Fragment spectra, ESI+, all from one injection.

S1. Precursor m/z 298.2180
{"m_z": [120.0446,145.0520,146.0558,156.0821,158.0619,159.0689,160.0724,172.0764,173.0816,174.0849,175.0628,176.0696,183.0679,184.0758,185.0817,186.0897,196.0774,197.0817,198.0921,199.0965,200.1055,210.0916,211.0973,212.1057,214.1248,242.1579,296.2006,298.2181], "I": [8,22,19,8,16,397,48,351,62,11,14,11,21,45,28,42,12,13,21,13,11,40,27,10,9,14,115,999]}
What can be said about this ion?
[M+H]+ of C20H27NO; a weak lead is CCCCCCCCC=CCc1cc(=O)c2ccccc2[nH]1 or something close to it. Likely class: Quinolines and derivatives. tR 4.8 min.
Peak formulas, by exact mass: 158.0619 C10H8NO+; 172.0764 C11H10NO+; 184.0758 C12H10NO+; 198.0921 C13H12NO+; 298.2181 C20H28NO+ precursor
Possible structures for C20H27NO [M+H]+ (probability): CCCCCCCCC=CCc1cc(=O)c2ccccc2[nH]1 0.51; 2-[(E)-dec-1-enyl]-1-methylquinolin-4-one, CCCCCCCCC=Cc1cc(=O)c2ccccc2n1C 0.06; 2-octyl-1-prop-1-enylquinolin-4-one, CC=Cn1c(CCCCCCCC)cc(=O)c2ccccc21 0.04; not listed 0.39

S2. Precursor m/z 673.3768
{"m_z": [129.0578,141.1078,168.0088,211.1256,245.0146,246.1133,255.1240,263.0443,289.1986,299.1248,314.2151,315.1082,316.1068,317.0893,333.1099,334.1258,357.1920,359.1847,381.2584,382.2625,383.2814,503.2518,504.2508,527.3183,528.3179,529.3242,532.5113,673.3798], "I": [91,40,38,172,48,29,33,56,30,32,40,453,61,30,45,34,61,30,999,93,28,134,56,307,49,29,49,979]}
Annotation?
[M+Na]+ of C32H58O13; a weak lead is Rha-Rha-C10-C10, CCCCCCCC(CC(=O)O)OC(=O)CC(CCCCCCC)OC1OC(C)C(O)C(O)C1OC1OC(C)C(O)C(O)C1O or something close to it. tR 4.9 min.
Peak formulas, by exact mass: 245.0146 C5H9O11+; 381.2584 C20H38NaO5+; 527.3183 C26H48NaO9+; 673.3798 C32H58NaO13+ precursor
Possible structures for C32H58O13 [M+Na]+ (probability): Rha-Rha-C10-C10, CCCCCCCC(CC(=O)O)OC(=O)CC(CCCCCCC)OC1OC(C)C(O)C(O)C1OC1OC(C)C(O)C(O)C1O 0.64; CCCCCCCC(CC(=O)O)OC(=O)CC(CCCCCCC)OC1OC(C)C(O)C(OC2OC(C)C(O)C(O)C2O)C1O 0.06; CCCCCCCC(CC(=O)O)OC(=O)CC(CCCCCCC)OC1(OC2OC(C)C(O)C(O)C2O)COC(C)C(O)C1O 0.05; CCCCCC(C)C(CC(=O)O)OC(=O)CC(OC1OC(C)C(O)C(O)C1OC1OC(C)C(O)C(O)C1O)C(C)CCCCC 0.04; not listed 0.21

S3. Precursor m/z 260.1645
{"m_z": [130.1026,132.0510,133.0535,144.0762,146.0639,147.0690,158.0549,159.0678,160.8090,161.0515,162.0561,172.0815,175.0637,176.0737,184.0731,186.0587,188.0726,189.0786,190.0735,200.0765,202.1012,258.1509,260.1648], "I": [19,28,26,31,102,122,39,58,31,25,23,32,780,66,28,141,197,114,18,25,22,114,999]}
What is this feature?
Likely formula C16H21NO2 ([M+H]+, ion C16H22NO2+). tR 4.9 min.
Peak formulas, by exact mass: 188.0726 C11H10NO2+ loss of C5H12; 260.1648 C16H22NO2+ precursor
Possible structures for C16H21NO2 [M+H]+ (probability): 2-heptyl-3-hydroxy-4(1H)-Quinolone, CCCCCCCc1nc2ccccc2c(O)c1O 0.38; not listed 0.62

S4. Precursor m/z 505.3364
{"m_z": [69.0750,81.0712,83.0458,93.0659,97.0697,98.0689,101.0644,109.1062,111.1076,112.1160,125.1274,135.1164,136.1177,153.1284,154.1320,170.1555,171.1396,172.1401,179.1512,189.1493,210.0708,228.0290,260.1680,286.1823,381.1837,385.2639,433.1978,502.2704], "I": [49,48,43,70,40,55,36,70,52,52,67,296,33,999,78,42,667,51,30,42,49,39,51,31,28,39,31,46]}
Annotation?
[M+H]+ of C26H48O9; a weak lead is Rha-C10-C10, CCCCCCCC(CC(=O)O)OC(=O)CC(CCCCCCC)OC1OC(C)C(O)C(O)C1O or something close to it. This scan alone may not settle the call. tR 4.9 min.
Peak formulas, by exact mass: 81.0712 C6H9+; 135.1164 C10H15+; 153.1284 C10H17O+; 171.1396 C10H19O2+; 189.1493 C10H21O3+
Possible structures for C26H48O9 [M+H]+ (probability): Rha-C10-C10, CCCCCCCC(CC(=O)O)OC(=O)CC(CCCCCCC)OC1OC(C)C(O)C(O)C1O 0.54; not listed 0.46

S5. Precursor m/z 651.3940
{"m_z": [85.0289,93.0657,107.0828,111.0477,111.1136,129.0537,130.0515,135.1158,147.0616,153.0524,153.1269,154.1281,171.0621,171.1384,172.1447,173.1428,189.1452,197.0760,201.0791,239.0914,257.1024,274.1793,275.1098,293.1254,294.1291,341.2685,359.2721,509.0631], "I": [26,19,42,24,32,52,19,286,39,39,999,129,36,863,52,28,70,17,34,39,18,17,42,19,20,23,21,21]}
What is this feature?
[M+H]+ of C32H58O13; a weak lead is Rha-Rha-C10-C10, CCCCCCCC(CC(=O)O)OC(=O)CC(CCCCCCC)OC1OC(C)C(O)C(O)C1OC1OC(C)C(O)C(O)C1O or something close to it. tR 4.9 min.
Peak formulas, by exact mass: 129.0537 C6H9O3+; 135.1158 C10H15+; 153.1269 C10H17O+; 171.1384 C10H19O2+; 275.1098 C19H15O2+
Possible structures for C32H58O13 [M+H]+ (probability): Rha-Rha-C10-C10, CCCCCCCC(CC(=O)O)OC(=O)CC(CCCCCCC)OC1OC(C)C(O)C(O)C1OC1OC(C)C(O)C(O)C1O 0.61; CCCCCCCC(CC(=O)O)OC(=O)CC(CCCCCCC)OC1OC(C)C(O)C(OC2OC(C)C(O)C(O)C2O)C1O 0.12; not listed 0.27

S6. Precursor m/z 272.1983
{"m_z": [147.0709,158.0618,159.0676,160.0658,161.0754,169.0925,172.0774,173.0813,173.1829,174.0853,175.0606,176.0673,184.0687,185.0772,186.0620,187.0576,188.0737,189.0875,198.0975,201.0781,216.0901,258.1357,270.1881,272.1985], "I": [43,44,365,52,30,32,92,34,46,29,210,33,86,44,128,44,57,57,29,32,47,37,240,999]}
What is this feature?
Reads as magnesium adduct ion (MgC13H27N3Na+). This scan alone may not settle the call. tR 4.9 min.

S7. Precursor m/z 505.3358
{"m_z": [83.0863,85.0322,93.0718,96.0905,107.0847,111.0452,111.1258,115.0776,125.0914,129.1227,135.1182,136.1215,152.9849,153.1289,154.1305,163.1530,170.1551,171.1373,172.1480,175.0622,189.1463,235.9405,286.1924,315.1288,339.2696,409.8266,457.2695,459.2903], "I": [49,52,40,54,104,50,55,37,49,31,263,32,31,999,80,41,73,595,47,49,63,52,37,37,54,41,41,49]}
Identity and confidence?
[M+H]+ of C26H48O9; a weak lead is Rha-C10-C10, CCCCCCCC(CC(=O)O)OC(=O)CC(CCCCCCC)OC1OC(C)C(O)C(O)C1O or something close to it. tR 4.9 min.
Peak formulas, by exact mass: 83.0863 C6H11+; 107.0847 C8H11+; 111.0452 C6H7O2+; 135.1182 C10H15+; 153.1289 C10H17O+; 171.1373 C10H19O2+; 175.0622 C7H11O5+; 339.2696 C24H35O+
Possible structures for C26H48O9 [M+H]+ (probability): Rha-C10-C10, CCCCCCCC(CC(=O)O)OC(=O)CC(CCCCCCC)OC1OC(C)C(O)C(O)C1O 0.68; not listed 0.32

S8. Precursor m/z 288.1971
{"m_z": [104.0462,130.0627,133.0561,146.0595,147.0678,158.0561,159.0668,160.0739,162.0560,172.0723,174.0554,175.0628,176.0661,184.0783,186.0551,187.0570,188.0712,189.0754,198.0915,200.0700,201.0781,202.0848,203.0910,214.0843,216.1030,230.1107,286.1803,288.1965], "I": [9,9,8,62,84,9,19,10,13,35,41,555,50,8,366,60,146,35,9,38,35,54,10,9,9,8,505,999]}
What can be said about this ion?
Composition C18H26NO2+; not identified further. tR 4.9 min.

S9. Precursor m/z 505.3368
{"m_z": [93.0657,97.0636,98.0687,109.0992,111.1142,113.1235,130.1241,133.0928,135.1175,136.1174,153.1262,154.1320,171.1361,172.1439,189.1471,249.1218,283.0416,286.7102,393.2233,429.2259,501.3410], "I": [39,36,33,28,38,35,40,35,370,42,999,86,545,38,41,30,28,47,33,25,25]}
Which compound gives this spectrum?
Likely Rha-C10-C10, CCCCCCCC(CC(=O)O)OC(=O)CC(CCCCCCC)OC1OC(C)C(O)C(O)C1O or a close isomer (C26H48O9, [M+H]+). Likely class: Fatty Acyls. tR 4.9 min.
Peak formulas, by exact mass: 135.1175 C10H15+; 153.1262 C10H17O+; 189.1471 C10H21O3+
Possible structures for C26H48O9 [M+H]+ (probability): Rha-C10-C10, CCCCCCCC(CC(=O)O)OC(=O)CC(CCCCCCC)OC1OC(C)C(O)C(O)C1O 0.78; not listed 0.22

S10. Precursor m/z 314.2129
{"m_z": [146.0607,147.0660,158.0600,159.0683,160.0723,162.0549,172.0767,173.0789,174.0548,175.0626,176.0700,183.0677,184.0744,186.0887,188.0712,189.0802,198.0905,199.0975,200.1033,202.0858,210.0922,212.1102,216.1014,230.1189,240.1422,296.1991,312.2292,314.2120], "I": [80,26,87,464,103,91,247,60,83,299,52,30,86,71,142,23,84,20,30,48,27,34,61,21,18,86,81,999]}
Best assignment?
Likely formula C20H27NO2 ([M+H]+, ion C20H28NO2+). tR 4.9 min.
Peak formulas, by exact mass: 146.0607 C9H8NO+; 158.0600 C10H8NO+; 162.0549 C9H8NO2+; 172.0767 C11H10NO+; 174.0548 C10H8NO2+; 176.0700 C10H10NO2+; 184.0744 C12H10NO+; 188.0712 C11H10NO2+; 198.0905 C13H12NO+; 202.0858 C12H12NO2+; 212.1102 C14H14NO+; 216.1014 C13H14NO2+ loss of C7H14; 230.1189 C14H16NO2+ loss of C6H12; 296.1991 C20H26NO+ loss of H2O; 314.2120 C20H28NO2+ precursor

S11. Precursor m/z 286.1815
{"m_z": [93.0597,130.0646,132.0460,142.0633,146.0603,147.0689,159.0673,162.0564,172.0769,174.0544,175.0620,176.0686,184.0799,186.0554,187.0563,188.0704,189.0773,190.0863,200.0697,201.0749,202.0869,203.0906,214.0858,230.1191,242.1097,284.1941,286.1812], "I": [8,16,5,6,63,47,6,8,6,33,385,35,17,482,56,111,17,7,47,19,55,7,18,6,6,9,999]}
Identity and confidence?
Reads as calcium adduct ion (CaC15H29NNa+). tR 5.0 min.

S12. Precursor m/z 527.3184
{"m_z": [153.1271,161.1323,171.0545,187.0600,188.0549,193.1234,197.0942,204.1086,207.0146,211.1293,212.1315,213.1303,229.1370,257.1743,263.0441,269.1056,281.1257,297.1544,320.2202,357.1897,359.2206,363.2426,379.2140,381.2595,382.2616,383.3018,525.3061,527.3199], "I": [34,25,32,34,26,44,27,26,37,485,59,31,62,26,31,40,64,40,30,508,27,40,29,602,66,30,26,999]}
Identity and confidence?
Likely Rha-C10-C10, CCCCCCCC(CC(=O)O)OC(=O)CC(CCCCCCC)OC1OC(C)C(O)C(O)C1O or a close isomer (C26H48O9, [M+Na]+). Likely class: Fatty Acyls. tR 5.0 min.
Peak formulas, by exact mass: 193.1234 C12H17O2+; 207.0146 C6H7O8+; 211.1293 C10H20NaO3+; 213.1303 C15H17O+; 269.1056 C13H17O6+; 281.1257 C11H21O8+; 297.1544 C12H25O8+; 363.2426 C18H35O7+; 379.2140 C19H32NaO6+; 381.2595 C20H38NaO5+; 527.3199 C26H48NaO9+ precursor
Possible structures for C26H48O9 [M+Na]+ (probability): Rha-C10-C10, CCCCCCCC(CC(=O)O)OC(=O)CC(CCCCCCC)OC1OC(C)C(O)C(O)C1O 0.78; not listed 0.22

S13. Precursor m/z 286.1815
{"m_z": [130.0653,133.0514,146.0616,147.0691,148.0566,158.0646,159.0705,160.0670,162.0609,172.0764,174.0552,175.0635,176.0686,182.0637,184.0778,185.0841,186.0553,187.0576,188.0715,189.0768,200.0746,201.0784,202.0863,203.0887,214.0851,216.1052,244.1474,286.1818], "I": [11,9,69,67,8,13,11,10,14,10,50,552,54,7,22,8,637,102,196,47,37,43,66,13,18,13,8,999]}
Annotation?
Reads as calcium adduct ion (CaC15H29NNa+). tR 5.0 min.

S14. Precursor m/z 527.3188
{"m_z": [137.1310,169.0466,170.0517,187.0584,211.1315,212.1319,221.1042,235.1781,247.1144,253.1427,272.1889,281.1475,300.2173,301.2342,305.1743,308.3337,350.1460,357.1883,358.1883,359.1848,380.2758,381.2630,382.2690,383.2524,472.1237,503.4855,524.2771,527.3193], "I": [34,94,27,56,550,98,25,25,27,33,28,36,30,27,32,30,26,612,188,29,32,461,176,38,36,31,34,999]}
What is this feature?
Likely Rha-C10-C10, CCCCCCCC(CC(=O)O)OC(=O)CC(CCCCCCC)OC1OC(C)C(O)C(O)C1O or a close isomer (C26H48O9, [M+Na]+). tR 5.0 min.
Peak formulas, by exact mass: 169.0466 C6H10NaO4+; 187.0584 C6H12NaO5+; 221.1042 C9H17O6+; 305.1743 C16H26NaO4+; 381.2630 C20H38NaO5+; 527.3193 C26H48NaO9+ precursor
Possible structures for C26H48O9 [M+Na]+ (probability): Rha-C10-C10, CCCCCCCC(CC(=O)O)OC(=O)CC(CCCCCCC)OC1OC(C)C(O)C(O)C1O 0.79; not listed 0.21

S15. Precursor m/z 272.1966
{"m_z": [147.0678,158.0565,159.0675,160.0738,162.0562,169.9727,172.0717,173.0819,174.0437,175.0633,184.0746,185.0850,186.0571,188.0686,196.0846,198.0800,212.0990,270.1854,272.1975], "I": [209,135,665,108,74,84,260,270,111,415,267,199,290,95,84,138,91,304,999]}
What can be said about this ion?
Reads as magnesium adduct ion (MgC13H27N3Na+). tR 5.0 min.

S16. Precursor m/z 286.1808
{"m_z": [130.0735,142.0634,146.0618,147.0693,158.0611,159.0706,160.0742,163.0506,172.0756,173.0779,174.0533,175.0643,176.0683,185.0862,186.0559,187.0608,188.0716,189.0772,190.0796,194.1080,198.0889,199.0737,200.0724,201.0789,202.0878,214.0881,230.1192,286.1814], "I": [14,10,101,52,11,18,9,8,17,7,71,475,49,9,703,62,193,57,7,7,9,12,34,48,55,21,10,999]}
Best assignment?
Reads as calcium adduct ion (CaC15H29NNa+). tR 5.0 min.

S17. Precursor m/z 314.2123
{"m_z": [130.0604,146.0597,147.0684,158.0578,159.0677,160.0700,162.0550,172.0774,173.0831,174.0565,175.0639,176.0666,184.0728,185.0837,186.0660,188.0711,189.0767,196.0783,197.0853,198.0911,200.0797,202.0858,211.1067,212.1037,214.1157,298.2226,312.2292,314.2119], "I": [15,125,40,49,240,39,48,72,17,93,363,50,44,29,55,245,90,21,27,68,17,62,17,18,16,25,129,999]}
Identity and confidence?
Tentative composition C20H28NO2+. tR 5.0 min.
Peak formulas, by exact mass: 146.0597 C9H8NO+; 162.0550 C9H8NO2+; 172.0774 C11H10NO+; 174.0565 C10H8NO2+; 188.0711 C11H10NO2+; 198.0911 C13H12NO+; 202.0858 C12H12NO2+; 314.2119 C20H28NO2+ precursor
Possible structures for C20H27NO2 [M+H]+ (probability): 1-hydroxy-2-[(Z)-undec-4-enyl]quinolin-4-one, CCCCCCC=CCCCc1cc(=O)c2ccccc2n1O 0.07; 1-methoxy-3-methyl-2-[(E)-non-2-enyl]quinolin-4-one, CCCCCCC=CCc1c(C)c(=O)c2ccccc2n1OC 0.05; not listed 0.88

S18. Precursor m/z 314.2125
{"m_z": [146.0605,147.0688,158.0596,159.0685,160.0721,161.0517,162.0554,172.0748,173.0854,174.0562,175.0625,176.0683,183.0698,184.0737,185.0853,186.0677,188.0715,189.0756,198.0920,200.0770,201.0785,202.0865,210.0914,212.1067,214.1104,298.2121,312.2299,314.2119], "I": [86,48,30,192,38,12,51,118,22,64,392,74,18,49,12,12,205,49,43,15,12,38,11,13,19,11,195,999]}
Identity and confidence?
Likely formula C20H27NO2 ([M+H]+, ion C20H28NO2+). tR 5.1 min.
Peak formulas, by exact mass: 146.0605 C9H8NO+; 158.0596 C10H8NO+; 162.0554 C9H8NO2+; 172.0748 C11H10NO+; 174.0562 C10H8NO2+; 188.0715 C11H10NO2+; 198.0920 C13H12NO+; 202.0865 C12H12NO2+; 314.2119 C20H28NO2+ precursor
Possible structures for C20H27NO2 [M+H]+ (probability): 1-hydroxy-2-[(Z)-undec-4-enyl]quinolin-4-one, CCCCCCC=CCCCc1cc(=O)c2ccccc2n1O 0.07; 1-methoxy-3-methyl-2-[(E)-non-2-enyl]quinolin-4-one, CCCCCCC=CCc1c(C)c(=O)c2ccccc2n1OC 0.05; not listed 0.88

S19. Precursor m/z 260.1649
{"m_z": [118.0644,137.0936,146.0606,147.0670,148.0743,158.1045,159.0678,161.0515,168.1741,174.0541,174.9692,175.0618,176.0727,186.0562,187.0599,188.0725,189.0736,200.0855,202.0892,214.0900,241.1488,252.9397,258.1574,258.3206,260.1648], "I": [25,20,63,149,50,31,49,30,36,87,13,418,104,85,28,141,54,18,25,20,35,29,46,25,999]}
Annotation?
Likely formula C16H21NO2 ([M+H]+, ion C16H22NO2+). tR 5.1 min.
Peak formulas, by exact mass: 118.0644 C8H8N+; 146.0606 C9H8NO+; 148.0743 C9H10NO+; 174.0541 C10H8NO2+ loss of C6H14; 176.0727 C10H10NO2+ loss of C6H12; 188.0725 C11H10NO2+ loss of C5H12; 202.0892 C12H12NO2+ loss of C4H10
Possible structures for C16H21NO2 [M+H]+ (probability): 2-heptyl-3-hydroxy-4(1H)-Quinolone, CCCCCCCc1nc2ccccc2c(O)c1O 0.37; not listed 0.63

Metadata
Organism or sample type: Pseudomonas aeruginosa
Mass spectrometer: microTOF LC
Preparation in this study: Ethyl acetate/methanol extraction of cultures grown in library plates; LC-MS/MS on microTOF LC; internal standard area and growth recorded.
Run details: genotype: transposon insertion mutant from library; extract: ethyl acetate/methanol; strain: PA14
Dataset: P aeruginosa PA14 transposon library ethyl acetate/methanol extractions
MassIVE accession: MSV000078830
